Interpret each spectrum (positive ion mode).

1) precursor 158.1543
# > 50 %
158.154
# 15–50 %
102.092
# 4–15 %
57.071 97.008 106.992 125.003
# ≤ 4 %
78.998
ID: Neutral losses: C4H8 to 102.092. Fragment formulas: 102.092 C5H12NO+, 57.071 C4H9+. Ion C9H20NO+, likely [M+H]+ of C9H19NO; structure open. (p = 0.83). Retention 4.5 min.

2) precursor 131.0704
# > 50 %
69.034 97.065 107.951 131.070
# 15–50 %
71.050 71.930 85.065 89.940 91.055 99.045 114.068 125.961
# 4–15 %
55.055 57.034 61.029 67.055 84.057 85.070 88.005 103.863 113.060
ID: Neutral losses: CH4O to 99.045, CH2O2 to 85.065, C2H4O2 to 71.050, CH2O2 + H2O to 67.055. Assigned ions: 99.045 C5H7O2+, 85.065 C5H9O+, 69.034 C4H5O+. Ion C6H11O3+, likely [M+H]+ of C6H10O3; structure open. (p = 0.96). Retention 5.3 min.

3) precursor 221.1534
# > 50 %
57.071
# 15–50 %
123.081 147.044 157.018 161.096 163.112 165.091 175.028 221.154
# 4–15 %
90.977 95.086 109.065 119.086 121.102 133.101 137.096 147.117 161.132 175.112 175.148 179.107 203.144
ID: Neutral losses: H2O to 203.144, C3H6 to 179.107, CH2O2 to 175.148, C4H8 to 165.091. Best ion formula, uncertain: C14H21O2+. The call may need more than this one scan. (p = 0.58). Retention 6.0 min.

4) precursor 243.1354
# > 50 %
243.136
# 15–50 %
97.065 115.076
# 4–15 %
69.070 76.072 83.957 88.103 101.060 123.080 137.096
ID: Best ion formula, uncertain: C14H20NaO2+. (p = 0.62). Retention 6.0 min.
Candidates for C14H20O2 [M+Na]+, with the chance of each: butibufen, CCC(C(=O)O)c1ccc(CC(C)C)cc1 0.41; Hexyl phenylacetate, CCCCCCOC(=O)Cc1ccccc1 0.03; none of these 0.56

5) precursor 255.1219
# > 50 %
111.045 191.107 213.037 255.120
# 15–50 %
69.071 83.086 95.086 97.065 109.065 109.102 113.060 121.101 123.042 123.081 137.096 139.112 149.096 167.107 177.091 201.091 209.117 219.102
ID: Neutral losses: 2 H2O to 219.102, CH2O2 to 209.117, CH2O2 + H2O to 191.107, C6H10O4 to 109.065. Small ions: 149.096 C10H13O+, 121.101 C9H13+, 113.060 C6H9O2+, 111.045 C6H7O2+, 109.102 C8H13+. Formula: undetermined. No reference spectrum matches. Retention 6.9 min.

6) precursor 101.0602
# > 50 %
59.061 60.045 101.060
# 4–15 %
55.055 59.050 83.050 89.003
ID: Neutral losses: C2H2O to 59.050. Best ion formula, uncertain: C5H9O2+. The call may need more than this one scan. Some main peaks are unassigned, so the spectrum may be mixed. Retention 7.2 min.

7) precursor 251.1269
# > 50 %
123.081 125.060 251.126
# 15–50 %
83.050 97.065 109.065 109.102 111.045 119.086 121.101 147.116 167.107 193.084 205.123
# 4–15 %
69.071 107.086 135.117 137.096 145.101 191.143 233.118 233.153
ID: Neutral losses: H2O to 233.118, CH2O2 to 205.123, C5H8O4 to 119.086. Small ions: 125.060 C7H9O2+, 111.045 C6H7O2+, 109.102 C8H13+, 109.065 C7H9O+, 97.065 C6H9O+. Formula: undetermined. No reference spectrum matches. Retention 8.4 min.

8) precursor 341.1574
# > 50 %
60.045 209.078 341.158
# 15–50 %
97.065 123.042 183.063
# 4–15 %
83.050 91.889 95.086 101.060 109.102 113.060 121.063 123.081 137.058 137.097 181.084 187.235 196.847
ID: Ion C15H26NaO7+, likely [M+Na]+ of C15H26O7; structure open. (p = 0.77). Retention 9.0 min.

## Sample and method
Organism or sample type: Homo sapiens
Instrument: Q Exactive
Study design: Human fecal samples collected from participants at several sites over a series of study days, analysed by untargeted LC-MS/MS. This follow-up extends an earlier dataset; the design appears to be a time series per participant, with blanks, standards and wash runs for quality control.
Preparation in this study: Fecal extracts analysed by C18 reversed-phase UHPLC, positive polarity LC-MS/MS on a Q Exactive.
Material: feces
Method: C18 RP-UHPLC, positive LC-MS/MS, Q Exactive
Time: day 01
Title: SEED - Hyperbaric Follow-Up Nov 2020
